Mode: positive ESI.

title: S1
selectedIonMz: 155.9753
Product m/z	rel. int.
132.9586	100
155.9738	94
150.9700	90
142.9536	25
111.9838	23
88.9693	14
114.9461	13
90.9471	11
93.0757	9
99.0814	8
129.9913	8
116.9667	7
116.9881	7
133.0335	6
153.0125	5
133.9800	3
Reads as inorganic or metal-containing ion. (p = 0.80). RT 1.4 min.

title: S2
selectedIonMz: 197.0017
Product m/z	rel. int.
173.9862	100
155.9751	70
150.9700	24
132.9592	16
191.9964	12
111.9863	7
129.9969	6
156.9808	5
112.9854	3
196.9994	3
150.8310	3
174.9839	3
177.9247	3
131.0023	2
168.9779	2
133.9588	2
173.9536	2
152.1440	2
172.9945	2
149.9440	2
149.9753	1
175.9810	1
Reads as inorganic or metal-containing ion. (p = 0.80). RT 1.4 min.

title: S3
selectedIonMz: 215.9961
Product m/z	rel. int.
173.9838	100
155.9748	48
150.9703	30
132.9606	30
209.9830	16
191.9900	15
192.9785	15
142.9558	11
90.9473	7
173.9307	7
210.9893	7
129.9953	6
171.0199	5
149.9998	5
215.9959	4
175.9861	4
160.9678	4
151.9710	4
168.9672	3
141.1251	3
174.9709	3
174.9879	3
Reads as inorganic or metal-containing ion. (p = 0.80). RT 1.4 min.

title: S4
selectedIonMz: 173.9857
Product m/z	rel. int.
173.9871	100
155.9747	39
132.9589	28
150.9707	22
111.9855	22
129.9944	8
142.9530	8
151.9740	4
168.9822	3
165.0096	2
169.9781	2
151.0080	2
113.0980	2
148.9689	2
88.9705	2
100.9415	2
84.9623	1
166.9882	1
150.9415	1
Reads as inorganic or metal-containing ion. (p = 0.80). RT 1.4 min.

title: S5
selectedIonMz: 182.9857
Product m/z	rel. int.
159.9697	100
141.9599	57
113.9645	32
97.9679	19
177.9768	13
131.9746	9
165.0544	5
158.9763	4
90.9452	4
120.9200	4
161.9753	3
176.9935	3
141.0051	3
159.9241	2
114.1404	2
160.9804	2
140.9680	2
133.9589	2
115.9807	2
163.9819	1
Reads as inorganic or metal-containing ion. (p = 0.80). RT 1.4 min.

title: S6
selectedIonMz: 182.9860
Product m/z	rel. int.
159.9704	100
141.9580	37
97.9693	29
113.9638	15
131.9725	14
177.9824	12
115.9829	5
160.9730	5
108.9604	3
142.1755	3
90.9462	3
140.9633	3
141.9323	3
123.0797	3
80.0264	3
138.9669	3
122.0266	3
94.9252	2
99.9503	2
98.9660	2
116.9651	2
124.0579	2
Reads as inorganic or metal-containing ion. (p = 0.80). RT 1.5 min.

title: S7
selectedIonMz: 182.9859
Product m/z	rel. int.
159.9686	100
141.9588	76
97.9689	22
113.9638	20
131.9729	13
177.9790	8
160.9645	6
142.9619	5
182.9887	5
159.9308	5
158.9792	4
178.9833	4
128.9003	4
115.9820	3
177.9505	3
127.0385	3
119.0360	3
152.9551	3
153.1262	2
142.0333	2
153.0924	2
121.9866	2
Reads as inorganic or metal-containing ion. (p = 0.80). RT 1.5 min.

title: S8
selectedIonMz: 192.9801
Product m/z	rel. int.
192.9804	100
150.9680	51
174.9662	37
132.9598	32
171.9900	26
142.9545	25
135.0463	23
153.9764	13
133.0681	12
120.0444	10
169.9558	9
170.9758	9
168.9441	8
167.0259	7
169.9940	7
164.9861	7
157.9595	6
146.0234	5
Losses from the precursor: CO to 164.9861, C2H4O2 to 132.9598. RT 1.6 min.

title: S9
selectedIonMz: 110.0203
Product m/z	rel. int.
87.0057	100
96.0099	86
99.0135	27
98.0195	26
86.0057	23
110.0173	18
Reads as magnesium adduct ion (MgC2H4N3O+). A better scan would help confirm this. (p = 0.89). RT 1.6 min.

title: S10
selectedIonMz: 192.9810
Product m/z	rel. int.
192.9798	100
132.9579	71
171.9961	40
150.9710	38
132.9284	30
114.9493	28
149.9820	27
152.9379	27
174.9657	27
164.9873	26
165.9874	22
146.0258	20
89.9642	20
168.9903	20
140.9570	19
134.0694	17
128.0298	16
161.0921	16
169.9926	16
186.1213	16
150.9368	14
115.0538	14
Losses from the precursor: C2H2O to 150.9710. RT 1.6 min.

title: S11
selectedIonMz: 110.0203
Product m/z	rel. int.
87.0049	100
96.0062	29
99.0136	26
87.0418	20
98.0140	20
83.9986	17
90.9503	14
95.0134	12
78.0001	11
Reads as magnesium adduct ion (MgC2H4N3O+). A better scan would help confirm this. (p = 0.90). RT 1.6 min.

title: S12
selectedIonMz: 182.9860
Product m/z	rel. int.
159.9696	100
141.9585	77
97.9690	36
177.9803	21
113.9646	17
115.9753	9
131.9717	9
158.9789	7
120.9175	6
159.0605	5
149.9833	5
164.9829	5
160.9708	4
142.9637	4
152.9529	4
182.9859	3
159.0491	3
Reads as inorganic or metal-containing ion. (p = 0.80). RT 1.6 min.

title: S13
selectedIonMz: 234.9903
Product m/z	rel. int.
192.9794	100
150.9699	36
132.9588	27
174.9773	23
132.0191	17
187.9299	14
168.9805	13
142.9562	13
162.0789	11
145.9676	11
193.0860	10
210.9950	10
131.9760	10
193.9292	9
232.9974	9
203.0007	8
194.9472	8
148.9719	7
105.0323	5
Formula candidates: C7H7O7S+, score 0.32. Losses from the precursor: C2H2O to 192.9794. RT 1.6 min.

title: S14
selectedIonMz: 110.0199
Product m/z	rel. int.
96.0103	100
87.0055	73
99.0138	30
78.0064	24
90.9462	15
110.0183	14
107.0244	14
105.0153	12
Reads as magnesium adduct ion (MgC2H7O2Na+). A better scan would help confirm this. (p = 0.80). RT 1.6 min.

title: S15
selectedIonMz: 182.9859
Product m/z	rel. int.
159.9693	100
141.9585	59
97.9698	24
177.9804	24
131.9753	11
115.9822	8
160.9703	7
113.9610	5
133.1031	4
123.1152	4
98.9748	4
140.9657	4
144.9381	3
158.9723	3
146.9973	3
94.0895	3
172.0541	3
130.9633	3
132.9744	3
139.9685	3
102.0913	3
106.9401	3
Reads as inorganic or metal-containing ion. (p = 0.80). RT 1.7 min.

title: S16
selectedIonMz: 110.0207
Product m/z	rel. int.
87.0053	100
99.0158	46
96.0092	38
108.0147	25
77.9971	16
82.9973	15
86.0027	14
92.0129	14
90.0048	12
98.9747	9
Reads as magnesium adduct ion (MgC2H4N3O+). A better scan would help confirm this. (p = 0.89). RT 1.7 min.

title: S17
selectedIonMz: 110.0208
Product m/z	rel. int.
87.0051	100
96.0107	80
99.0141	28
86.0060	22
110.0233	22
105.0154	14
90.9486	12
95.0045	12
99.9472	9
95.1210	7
Reads as magnesium adduct ion (MgC2H4N3O+). A better scan would help confirm this. (p = 0.90). RT 1.7 min.

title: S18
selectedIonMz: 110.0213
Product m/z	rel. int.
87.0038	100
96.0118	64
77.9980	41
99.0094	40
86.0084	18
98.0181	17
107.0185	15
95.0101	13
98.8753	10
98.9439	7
Reads as magnesium adduct ion (MgC2H7O2Na+). (p = 0.81). RT 1.7 min.

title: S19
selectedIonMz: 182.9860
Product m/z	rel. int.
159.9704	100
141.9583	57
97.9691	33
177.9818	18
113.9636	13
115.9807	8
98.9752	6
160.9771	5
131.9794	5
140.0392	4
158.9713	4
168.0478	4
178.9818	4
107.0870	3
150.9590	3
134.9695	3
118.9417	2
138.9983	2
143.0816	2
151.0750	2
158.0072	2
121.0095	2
Reads as inorganic or metal-containing ion. (p = 0.80). RT 1.7 min.

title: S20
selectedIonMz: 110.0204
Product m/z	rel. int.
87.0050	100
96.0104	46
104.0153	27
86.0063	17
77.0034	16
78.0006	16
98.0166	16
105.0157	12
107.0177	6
Reads as magnesium adduct ion (MgC2H4N3O+). A better scan would help confirm this. (p = 0.90). RT 1.7 min.

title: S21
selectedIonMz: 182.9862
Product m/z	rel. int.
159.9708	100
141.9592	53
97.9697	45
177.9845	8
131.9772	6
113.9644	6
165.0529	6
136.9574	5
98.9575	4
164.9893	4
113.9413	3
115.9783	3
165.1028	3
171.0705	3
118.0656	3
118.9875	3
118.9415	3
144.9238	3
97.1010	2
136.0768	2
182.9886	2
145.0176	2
Reads as inorganic or metal-containing ion. (p = 0.80). RT 1.7 min.

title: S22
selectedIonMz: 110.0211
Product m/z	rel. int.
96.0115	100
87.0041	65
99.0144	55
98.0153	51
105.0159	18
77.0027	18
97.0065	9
Reads as magnesium adduct ion (MgC2H4N3O+). A better scan would help confirm this. (p = 0.90). RT 1.7 min.

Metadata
Acquired on: maXis
Run type: blank
Project: CalTech murine model autism study
Tags: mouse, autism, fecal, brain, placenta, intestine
